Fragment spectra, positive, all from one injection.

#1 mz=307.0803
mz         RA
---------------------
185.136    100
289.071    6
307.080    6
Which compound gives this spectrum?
Ion formula C15H15O7+; adduct and structure open. Another ion of the same compound would help confirm this. RT 4.3 min.

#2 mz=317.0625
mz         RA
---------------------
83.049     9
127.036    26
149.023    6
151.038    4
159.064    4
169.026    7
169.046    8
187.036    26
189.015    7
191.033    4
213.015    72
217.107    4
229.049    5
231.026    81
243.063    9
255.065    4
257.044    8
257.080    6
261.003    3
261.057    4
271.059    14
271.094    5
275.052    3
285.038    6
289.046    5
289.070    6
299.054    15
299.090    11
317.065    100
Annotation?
Mass differences fit C2H2O3 to 243.063. Tentative formulas, best first: C14H14NaO7+ (68% of fragment height). The first would be C14H14O7 as [M+Na]+. Under C14H14NaO7+: assigned ions: 275.052 C12H12NaO6+, 257.044 C14H9O5+, 243.063 C12H12NaO4+, 231.026 C10H8NaO5+, 229.049 C13H9O4+, 213.015 C10H6NaO4+, 191.033 C10H7O4+, 189.015 C8H6NaO4+, 187.036 C9H8NaO3+, 169.046 C6H10NaO4+, 169.026 C9H6NaO2+, 159.064 C7H11O4+, 151.038 C8H7O3+, 149.023 C8H5O3+, 127.036 C4H8NaO3+, 83.049 C5H7O+. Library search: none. RT 4.5 min.

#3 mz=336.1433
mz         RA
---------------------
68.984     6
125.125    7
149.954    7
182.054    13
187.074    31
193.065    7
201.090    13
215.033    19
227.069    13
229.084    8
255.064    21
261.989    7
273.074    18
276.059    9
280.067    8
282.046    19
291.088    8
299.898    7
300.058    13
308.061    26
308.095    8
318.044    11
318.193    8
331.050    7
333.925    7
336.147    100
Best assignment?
Ion formula probably C17H22NO6+. RT 4.5 min.

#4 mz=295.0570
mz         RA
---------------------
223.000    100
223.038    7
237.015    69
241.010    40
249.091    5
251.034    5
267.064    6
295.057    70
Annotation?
Tentative formulas, best first: C15H12NaO5+ (71% of fragment height). The first would be C15H12O5 as [M+Na]+. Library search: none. RT 4.6 min.

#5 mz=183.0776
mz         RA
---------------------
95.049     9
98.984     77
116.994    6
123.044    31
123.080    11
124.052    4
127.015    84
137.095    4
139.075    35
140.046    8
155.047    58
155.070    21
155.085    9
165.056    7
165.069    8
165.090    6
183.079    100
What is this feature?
Mass differences fit C2H4 to 155.047, C4H8 to 127.015. Tentative formulas, best first: C6H16O4P+ (38% of fragment height); C11H12NaO+ (43% of fragment height). The first would be C6H15O4P as [M+H]+. Under C6H16O4P+: fragment formulas: 155.047 C4H12O4P+, 127.015 C2H8O4P+, 98.984 H4O4P+, 95.049 C6H7O+. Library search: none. RT 4.8 min.

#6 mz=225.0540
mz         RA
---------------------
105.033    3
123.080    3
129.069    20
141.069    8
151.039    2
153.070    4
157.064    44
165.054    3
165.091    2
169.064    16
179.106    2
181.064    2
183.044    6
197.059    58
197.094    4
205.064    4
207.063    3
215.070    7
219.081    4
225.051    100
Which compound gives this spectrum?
Mass differences fit CO to 197.059, C2H2O to 183.044. Tentative formulas, best first: C14H9O3+ (68% of fragment height). Under C14H9O3+: fragments: 197.059 C13H9O2+, 183.044 C12H7O2+, 181.064 C13H9O+, 169.064 C12H9O+, 153.070 C12H9+, 141.069 C11H9+, 105.033 C7H5O+. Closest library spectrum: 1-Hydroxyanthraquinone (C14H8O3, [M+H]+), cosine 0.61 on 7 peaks; too weak to name it. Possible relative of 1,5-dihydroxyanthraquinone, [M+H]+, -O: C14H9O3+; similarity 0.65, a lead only. RT 4.9 min.

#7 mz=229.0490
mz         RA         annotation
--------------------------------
129.070    1          C10H9+
131.049    1          C9H7O+
133.028    3          C8H5O2+
145.029    1
145.065    1          C10H9O+
147.044    1          C9H7O2+
149.023    1          C8H5O3+
155.086    1
157.028    1
157.064    2          C11H9O+
159.044    4          C10H7O2+
159.081    1
165.070    1
169.049    1
169.065    1
173.024    1
173.059    5          C11H9O2+
173.096    1
183.043    3          C12H7O2+
183.080    8
185.059    2          C12H9O2+
187.039    8          C11H7O3+
187.075    5
187.112    1
191.033    6          C10H7O4+
201.019    1
201.054    14         C12H9O3+
201.091    7
211.038    2          C13H7O3+
211.075    18
214.026    1
229.048    100        precursor
What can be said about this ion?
Ion formula C13H9O4+; adduct and structure open. Possibly formed in the source. RT 4.9 min.

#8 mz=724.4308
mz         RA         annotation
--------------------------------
73.028     100        C3H5O2+
87.044     13         C4H7O2+
89.059     75         C4H9O2+
107.070    6          C4H11O3+
117.054    6          C5H9O3+
131.070    5          C6H11O3+
133.086    63         C6H13O3+
177.112    11         C8H17O4+
205.107    9          C9H17O5+
What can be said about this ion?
C31H66NO17+; most likely C31H62O17 as [M+NH4]+. No structure assigned. RT 4.9 min.
Structure candidates for C31H62O17 [M+NH4]+, most likely first: 15% O=C(O)CCOCCOCCOCCOCCOCCOCCOCCOCCOCCOCCOCCOCCOCCOCCO; 10% O=COCCOCCOCCOCCOCCOCCOCCOCCOCCOCCOCCOCCOCCOCCOCCO (in silico); 8% COC(=O)COCCOCCOCCOCCOCCOCCOCCOCCOCCOCCOCCOCCOCCOCCO; 67% other

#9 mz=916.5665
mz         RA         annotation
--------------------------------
75.049     5
87.044     28         C4H7O2+
89.059     100        C4H9O2+ (*CCOCCO)
95.047     5
99.109     5
107.070    7          C4H11O3+ (*OCCOCCO)
108.012    4
109.105    5
114.994    5
117.090    5          C6H13O2+
117.834    5
131.070    6          C6H11O3+
131.168    5
133.085    92         C6H13O3+ (*CCOCCOCCO)
163.022    4
177.112    14         C8H17O4+ (*CCOCCOCCOCCO)
198.203    4
246.106    4
281.773    4
301.221    4
482.679    5
546.926    5
581.766    5
674.919    5
679.148    5
702.726    5
727.763    5
Identity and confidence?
Likely OCCOCCOCCOCCOCCOCCOCCOCCOCCOCCOCCOCCOCCOCCOCCOCCOCCOCCOCCOCCO (C40H82O21, [M+NH4]+). Class: Organooxygen compounds. RT 5.0 min.
Structure candidates for C40H82O21 [M+NH4]+, most likely first: 75% OCCOCCOCCOCCOCCOCCOCCOCCOCCOCCOCCOCCOCCOCCOCCOCCOCCOCCOCCOCCO; 25% other

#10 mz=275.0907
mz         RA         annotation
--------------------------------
71.012     12         C3H3O2+
83.049     100        C5H7O+
127.075    27         C7H11O2+
147.044    6          C9H7O2+
149.023    41         C8H5O3+
159.043    7          C10H7O2+
171.080    6          C12H11O+
173.060    5          C11H9O2+
175.039    29         C10H7O3+
177.018    5          C9H5O4+
187.038    7          C11H7O3+
187.075    5          C12H11O2+
191.033    16         C10H7O4+
193.100    5
195.080    10         C14H11O+
201.018    15
201.054    6          C12H9O3+
201.092    4
203.033    8          C11H7O4+
211.075    23         C14H11O2+
213.091    9          C14H13O2+
215.033    5          C12H7O4+
215.070    11         C13H11O3+
219.028    37         C11H7O5+
221.033    9
229.049    12         C13H9O4+
229.086    17
237.003    12
239.070    22         C15H11O3+
243.065    7          C14H11O4+
245.079    5
247.059    7          C13H11O5+
247.075    8
257.044    9
257.077    64
275.087    37
Best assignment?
C15H15O5+; most likely C15H14O5 as [M+H]+. No structure assigned. RT 5.0 min.

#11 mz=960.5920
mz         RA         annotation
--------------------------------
87.044     27         C4H7O2+
89.059     100        C4H9O2+ (*CCOCCO)
107.070    5          C4H11O3+ (*OCCOCCO)
117.090    4          C6H13O2+
131.070    7          C6H11O3+
133.086    84         C6H13O3+ (*CCOCCOCCO)
175.096    4          C8H15O4+
177.112    14         C8H17O4+ (*CCOCCOCCOCCO)
What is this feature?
Likely OCCOCCOCCOCCOCCOCCOCCOCCOCCOCCOCCOCCOCCOCCOCCOCCOCCOCCOCCOCCOCCO (C42H86O22, [M+NH4]+). Class: Organooxygen compounds. RT 5.0 min.
Structure candidates for C42H86O22 [M+NH4]+, most likely first: 77% OCCOCCOCCOCCOCCOCCOCCOCCOCCOCCOCCOCCOCCOCCOCCOCCOCCOCCOCCOCCOCCO; 23% other

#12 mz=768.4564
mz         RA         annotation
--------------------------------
73.028     100        C3H5O2+
87.044     15         C4H7O2+
89.059     69         C4H9O2+
107.070    6          C4H11O3+
117.054    9          C5H9O3+
117.091    4          C6H13O2+
131.070    5          C6H11O3+
133.086    62         C6H13O3+
177.112    12         C8H17O4+
205.107    9          C9H17O5+
What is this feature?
C33H70NO18+; most likely C33H66O18 as [M+NH4]+. No structure assigned. RT 5.1 min.
Structure candidates for C33H66O18 [M+NH4]+, most likely first: 20% O=C(O)CCOCCOCCOCCOCCOCCOCCOCCOCCOCCOCCOCCOCCOCCOCCOCCO; 11% COC(=O)COCCOCCOCCOCCOCCOCCOCCOCCOCCOCCOCCOCCOCCOCCOCCO; 9% O=COCCOCCOCCOCCOCCOCCOCCOCCOCCOCCOCCOCCOCCOCCOCCOCCO (in silico); 60% other

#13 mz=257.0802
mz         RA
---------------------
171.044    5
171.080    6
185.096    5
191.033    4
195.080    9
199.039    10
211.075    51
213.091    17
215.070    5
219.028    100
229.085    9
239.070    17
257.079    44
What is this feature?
Ion formula C15H13O4+; adduct and structure open. RT 5.2 min.

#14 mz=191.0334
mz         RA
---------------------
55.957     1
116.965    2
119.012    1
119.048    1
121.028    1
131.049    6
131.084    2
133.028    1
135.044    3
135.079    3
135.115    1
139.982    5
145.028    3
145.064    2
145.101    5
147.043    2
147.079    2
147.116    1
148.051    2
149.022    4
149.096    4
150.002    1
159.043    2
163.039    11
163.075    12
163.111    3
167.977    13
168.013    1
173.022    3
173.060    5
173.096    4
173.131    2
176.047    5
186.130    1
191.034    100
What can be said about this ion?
C10H7O4+; most likely C10H6O4 as [M+H]+. No structure assigned. RT 5.3 min.

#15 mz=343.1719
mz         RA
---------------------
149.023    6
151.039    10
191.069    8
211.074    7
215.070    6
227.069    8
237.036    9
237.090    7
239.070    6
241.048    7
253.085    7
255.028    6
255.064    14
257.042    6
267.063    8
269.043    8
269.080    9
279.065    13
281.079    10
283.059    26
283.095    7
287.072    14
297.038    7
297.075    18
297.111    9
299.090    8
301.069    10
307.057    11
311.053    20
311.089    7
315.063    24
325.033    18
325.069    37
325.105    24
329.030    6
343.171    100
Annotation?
Ion formula probably C15H28NaO7+. This scan alone may not settle the call. RT 5.3 min.

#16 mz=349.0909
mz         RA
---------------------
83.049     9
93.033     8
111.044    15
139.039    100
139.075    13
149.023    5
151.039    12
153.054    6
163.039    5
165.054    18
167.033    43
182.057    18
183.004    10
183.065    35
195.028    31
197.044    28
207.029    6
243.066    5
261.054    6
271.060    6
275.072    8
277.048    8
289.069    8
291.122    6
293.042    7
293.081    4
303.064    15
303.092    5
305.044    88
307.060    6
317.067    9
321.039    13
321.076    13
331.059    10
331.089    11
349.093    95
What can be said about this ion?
Small ions: 153.054 C8H9O3+, 139.075 C8H11O2+, 139.039 C7H7O3+, 111.044 C6H7O2+, 93.033 C6H5O+, 83.049 C5H7O+. No formula scored well. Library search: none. RT 5.4 min.

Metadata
Source given for the study: environmental samples
Instrument: LTQ Orbitrap Elite
Sample metadata: material: sea spray aerosol on filter
Title: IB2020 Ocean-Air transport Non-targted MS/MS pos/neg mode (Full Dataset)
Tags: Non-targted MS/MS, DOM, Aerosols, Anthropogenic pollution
